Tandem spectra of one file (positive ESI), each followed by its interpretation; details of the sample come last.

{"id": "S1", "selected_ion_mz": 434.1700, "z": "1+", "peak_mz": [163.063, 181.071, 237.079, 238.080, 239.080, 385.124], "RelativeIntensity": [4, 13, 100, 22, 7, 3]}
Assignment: Tentative formulas, best first: C24H24N3O5+ (score 0.14, explains 94%). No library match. Retention time: 34 s.

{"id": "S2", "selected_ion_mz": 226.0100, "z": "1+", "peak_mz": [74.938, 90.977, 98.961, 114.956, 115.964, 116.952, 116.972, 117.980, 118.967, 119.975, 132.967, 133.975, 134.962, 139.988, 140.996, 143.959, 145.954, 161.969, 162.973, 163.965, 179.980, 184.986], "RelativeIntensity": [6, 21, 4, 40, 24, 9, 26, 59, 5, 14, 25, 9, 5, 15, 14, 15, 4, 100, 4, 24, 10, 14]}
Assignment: Reads as inorganic or metal-containing ion. Confidence 0.80. Retention time: 33 s.

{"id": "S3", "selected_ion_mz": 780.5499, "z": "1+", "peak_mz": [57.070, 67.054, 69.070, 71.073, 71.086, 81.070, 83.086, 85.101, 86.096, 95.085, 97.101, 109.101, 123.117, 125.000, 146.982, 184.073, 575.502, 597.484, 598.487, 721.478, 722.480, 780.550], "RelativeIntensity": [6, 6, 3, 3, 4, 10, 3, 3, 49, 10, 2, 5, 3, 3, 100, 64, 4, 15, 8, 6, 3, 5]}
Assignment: Tentative composition C44H79NO8P+. Class: Glycerophospholipids. Confidence 0.82. Retention time: 32 s.
Fragment ions: 780.550 C44H79NO8P+ (precursor); 721.478 C41H70O8P+; 184.073 C5H15NO4P+; 109.101 C8H13+; 95.085 C7H11+; 86.096 C5H12N+; 81.070 C6H9+; 71.086 C5H11+; 67.054 C5H7+; 57.070 C4H9+

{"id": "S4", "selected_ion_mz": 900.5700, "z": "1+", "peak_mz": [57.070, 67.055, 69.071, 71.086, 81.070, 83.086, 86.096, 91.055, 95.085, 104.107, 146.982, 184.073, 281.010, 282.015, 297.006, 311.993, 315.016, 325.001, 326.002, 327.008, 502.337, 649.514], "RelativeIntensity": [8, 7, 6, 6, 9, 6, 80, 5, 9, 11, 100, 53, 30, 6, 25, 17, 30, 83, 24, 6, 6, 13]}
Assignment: Tentative composition C49H84NNaO10P+. This ion alone may not settle the call. Confidence 0.80. Retention time: 42 s.
Fragment ions: 146.982 C2H5NaO4P+; 104.107 C5H14NO+; 95.085 C7H11+; 91.055 C7H7+; 86.096 C5H12N+; 83.086 C6H11+; 81.070 C6H9+; 71.086 C5H11+; 69.071 C5H9+; 67.055 C5H7+; 57.070 C4H9+

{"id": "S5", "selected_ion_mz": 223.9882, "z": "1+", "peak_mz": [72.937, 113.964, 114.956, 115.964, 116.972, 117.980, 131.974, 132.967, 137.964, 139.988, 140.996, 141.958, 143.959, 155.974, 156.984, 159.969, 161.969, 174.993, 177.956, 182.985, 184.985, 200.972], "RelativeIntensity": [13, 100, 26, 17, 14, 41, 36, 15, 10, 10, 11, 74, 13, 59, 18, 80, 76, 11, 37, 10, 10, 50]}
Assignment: Reads as inorganic or metal-containing ion. Confidence 0.80. Retention time: 44 s.

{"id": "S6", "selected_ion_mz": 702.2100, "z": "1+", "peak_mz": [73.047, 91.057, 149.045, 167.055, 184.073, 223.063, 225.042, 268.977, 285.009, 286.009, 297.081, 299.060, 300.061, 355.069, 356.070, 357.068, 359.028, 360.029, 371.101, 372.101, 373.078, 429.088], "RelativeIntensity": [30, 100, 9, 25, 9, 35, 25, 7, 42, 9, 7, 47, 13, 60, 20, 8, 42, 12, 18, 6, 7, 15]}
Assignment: Reads as siloxane background ion. Confidence 0.95. Retention time: 38 s.

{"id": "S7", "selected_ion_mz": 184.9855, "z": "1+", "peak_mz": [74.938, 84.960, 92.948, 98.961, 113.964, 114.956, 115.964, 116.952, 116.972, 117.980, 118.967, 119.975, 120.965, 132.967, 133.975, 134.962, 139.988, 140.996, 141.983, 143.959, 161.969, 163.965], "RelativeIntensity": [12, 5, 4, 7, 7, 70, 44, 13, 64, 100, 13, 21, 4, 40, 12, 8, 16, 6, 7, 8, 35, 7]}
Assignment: Reads as inorganic or metal-containing ion. Confidence 0.80. Retention time: 44 s.

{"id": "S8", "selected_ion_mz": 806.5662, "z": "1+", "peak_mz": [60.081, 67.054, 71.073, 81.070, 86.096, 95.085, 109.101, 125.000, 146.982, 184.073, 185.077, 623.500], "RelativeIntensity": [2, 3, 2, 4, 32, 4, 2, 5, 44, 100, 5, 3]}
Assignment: Tentative composition C44H82NNaO8P+. Class: Glycerophospholipids. Confidence 0.60. Retention time: 41 s.
Fragment ions: 146.982 C2H5NaO4P+; 95.085 C7H11+; 86.096 C5H12N+; 81.070 C6H9+

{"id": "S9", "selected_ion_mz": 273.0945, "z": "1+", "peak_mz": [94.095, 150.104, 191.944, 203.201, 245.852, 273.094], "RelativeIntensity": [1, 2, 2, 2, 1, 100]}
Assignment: Tentative composition C12H17O7+. A better scan would help confirm this. Retention time: 29 s.

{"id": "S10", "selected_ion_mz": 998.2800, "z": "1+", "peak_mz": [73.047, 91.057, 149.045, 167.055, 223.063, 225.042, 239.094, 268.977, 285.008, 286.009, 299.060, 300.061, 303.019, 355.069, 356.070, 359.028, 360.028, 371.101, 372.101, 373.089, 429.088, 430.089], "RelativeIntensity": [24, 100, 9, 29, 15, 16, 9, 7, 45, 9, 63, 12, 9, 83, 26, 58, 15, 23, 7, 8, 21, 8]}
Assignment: Reads as siloxane background ion. Confidence 0.95. Retention time: 34 s.

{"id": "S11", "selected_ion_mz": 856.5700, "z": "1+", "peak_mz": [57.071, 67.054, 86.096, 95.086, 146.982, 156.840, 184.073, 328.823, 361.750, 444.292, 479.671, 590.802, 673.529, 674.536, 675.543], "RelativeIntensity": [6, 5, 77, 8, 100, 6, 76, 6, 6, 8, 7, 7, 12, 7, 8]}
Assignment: Tentative composition C48H84NNaO8P+. Class: Glycerophospholipids. Confidence 0.59. Retention time: 33 s.
Fragment ions: 146.982 C2H5NaO4P+; 95.086 C7H11+; 86.096 C5H12N+; 67.054 C5H7+; 57.071 C4H9+

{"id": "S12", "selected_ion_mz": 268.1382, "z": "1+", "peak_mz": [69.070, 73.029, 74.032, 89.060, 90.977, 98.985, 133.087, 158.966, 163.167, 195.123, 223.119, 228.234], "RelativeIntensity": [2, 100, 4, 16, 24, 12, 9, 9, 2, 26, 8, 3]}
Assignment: Tentative formulas, best first: C10H22NO7+ (score 0.59, explains 62%). Assuming C10H22NO7+: peaks explained: 223.119 C9H19O6+, 195.123 C8H19O5+, 133.087 C6H13O3+, 89.060 C4H9O2+, 73.029 C3H5O2+. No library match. Retention time: 37 s.

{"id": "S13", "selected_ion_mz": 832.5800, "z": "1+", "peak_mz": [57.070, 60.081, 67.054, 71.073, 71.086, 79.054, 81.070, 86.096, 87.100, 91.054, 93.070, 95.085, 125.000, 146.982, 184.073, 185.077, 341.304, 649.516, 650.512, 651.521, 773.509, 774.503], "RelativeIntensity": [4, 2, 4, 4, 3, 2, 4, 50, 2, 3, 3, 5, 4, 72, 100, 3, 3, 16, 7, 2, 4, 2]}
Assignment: Tentative composition C46H84NNaO8P+. Class: Glycerophospholipids. Confidence 0.81. Retention time: 29 s.
Fragment ions: 773.509 C43H75NaO8P+; 146.982 C2H5NaO4P+; 95.085 C7H11+; 86.096 C5H12N+

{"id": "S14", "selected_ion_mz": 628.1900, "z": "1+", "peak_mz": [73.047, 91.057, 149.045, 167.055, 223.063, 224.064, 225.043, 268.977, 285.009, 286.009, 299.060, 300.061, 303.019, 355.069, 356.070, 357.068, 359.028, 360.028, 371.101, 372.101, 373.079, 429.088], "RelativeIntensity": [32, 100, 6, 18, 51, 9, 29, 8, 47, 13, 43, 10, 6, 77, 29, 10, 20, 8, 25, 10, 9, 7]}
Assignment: Reads as siloxane background ion. Confidence 0.95. Retention time: 31 s.

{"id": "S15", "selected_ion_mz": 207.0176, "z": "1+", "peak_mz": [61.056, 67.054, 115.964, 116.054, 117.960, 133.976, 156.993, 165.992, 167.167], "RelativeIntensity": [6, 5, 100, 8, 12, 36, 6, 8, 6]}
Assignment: Reads as inorganic or metal-containing ion. Confidence 0.80. Retention time: 36 s.

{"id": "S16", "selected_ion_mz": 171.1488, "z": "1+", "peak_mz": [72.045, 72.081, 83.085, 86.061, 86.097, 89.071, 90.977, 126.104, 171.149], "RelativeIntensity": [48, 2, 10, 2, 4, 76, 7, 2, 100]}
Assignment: Ion C9H19N2O+, likely [M+H]+ of C9H18N2O; structure open. Confidence 0.89. Retention time: 35 s.
Fragment ions: 171.149 C9H19N2O+ (precursor); 89.071 C3H9N2O+; 86.097 C5H12N+; 83.085 C6H11+; 72.045 C3H6NO+
Chance of each structure for C9H18N2O [M+H]+: 0.28 3-Cyclohexyl-1,1-dimethylurea, CN(C)C(=O)NC1CCCCC1; 0.72 none of these

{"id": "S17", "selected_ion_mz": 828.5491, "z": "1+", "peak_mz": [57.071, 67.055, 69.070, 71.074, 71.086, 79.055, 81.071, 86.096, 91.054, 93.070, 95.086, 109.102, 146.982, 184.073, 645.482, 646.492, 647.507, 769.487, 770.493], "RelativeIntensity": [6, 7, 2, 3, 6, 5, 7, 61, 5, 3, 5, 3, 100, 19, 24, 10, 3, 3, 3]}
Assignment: Ion C46H80NNaO8P+, likely [M+Na]+ of C46H80NO8P; structure open. Class: Glycerophospholipids. Confidence 0.80. Retention time: 35 s.
Fragment ions: 146.982 C2H5NaO4P+; 95.086 C7H11+; 91.054 C7H7+; 86.096 C5H12N+; 81.071 C6H9+; 79.055 C6H7+; 71.086 C5H11+; 67.055 C5H7+; 57.071 C4H9+

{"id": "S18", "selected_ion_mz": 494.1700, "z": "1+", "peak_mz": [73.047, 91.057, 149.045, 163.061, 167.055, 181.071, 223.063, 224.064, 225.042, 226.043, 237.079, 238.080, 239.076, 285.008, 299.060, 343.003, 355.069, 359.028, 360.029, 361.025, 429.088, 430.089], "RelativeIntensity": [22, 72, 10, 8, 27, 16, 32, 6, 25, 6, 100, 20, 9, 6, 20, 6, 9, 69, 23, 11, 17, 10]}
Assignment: Reads as siloxane background ion. Confidence 0.95. Retention time: 30 s.

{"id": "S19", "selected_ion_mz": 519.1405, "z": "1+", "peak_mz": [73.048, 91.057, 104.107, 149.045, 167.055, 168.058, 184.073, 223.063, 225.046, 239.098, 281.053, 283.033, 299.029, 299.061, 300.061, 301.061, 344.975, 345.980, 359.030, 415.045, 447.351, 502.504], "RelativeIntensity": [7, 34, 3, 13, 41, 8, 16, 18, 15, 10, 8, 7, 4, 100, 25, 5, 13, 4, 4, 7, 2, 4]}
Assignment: Reads as siloxane background ion. Confidence 0.95. Retention time: 37 s.

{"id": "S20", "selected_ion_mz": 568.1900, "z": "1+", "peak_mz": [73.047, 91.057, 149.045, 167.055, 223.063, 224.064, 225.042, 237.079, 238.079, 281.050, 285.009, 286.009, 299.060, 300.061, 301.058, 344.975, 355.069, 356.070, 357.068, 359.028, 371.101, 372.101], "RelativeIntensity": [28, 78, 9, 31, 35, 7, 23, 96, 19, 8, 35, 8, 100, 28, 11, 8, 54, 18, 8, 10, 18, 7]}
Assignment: Reads as siloxane background ion. Confidence 0.95. Retention time: 36 s.

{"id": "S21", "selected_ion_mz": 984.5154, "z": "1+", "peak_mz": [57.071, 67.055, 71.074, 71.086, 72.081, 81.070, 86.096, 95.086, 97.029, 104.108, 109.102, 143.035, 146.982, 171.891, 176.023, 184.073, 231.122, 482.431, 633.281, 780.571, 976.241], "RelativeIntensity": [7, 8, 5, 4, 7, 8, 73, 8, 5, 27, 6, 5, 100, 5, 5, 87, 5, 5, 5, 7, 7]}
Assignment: No formula scored well. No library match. Retention time: 43 s.

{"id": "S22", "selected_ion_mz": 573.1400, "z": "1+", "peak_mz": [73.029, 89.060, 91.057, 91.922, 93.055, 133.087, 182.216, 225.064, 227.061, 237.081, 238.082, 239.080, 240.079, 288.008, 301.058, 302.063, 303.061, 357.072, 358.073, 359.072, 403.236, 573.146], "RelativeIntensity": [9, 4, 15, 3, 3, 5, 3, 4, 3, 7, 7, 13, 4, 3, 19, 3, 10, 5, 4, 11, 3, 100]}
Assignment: No formula scored well. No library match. Retention time: 36 s.

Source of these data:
Instrument: Q Exactive
Study design: Untargeted metabolomics of human plasma and stool samples to study the effect of sleep and circadian disruption. Runs include plasma and stool samples plus solvent blanks, methanol QC and standard mix runs.
Preparation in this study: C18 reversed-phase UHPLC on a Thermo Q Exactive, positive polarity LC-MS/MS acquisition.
Sample: method: C18 RP-UHPLC, positive mode, Q Exactive; run type: pooled QC
Dataset: ONR HumanStudy
